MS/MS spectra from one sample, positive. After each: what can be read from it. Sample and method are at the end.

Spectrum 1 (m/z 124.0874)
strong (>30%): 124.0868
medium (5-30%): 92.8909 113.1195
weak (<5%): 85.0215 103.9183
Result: Best ion formula, uncertain: C6H10N3+. This scan alone may not settle the call. Eluted at 8.6 min.

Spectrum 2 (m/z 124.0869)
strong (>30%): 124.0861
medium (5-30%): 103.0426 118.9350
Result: Best ion formula, uncertain: C6H10N3+. This scan alone may not settle the call. Eluted at 8.7 min.

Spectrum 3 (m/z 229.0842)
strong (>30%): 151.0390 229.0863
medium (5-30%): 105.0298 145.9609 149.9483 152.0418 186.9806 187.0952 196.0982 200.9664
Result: Best ion formula, uncertain: C14H13O3+. This scan alone may not settle the call. Some main peaks are unassigned, so the spectrum may be mixed. Eluted at 8.7 min.

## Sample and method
Source given for the study: Homo sapiens
Acquired on: maXis
Method: UPLC-Q-TOF maXis positive mode
Material: personal beauty product
Dataset: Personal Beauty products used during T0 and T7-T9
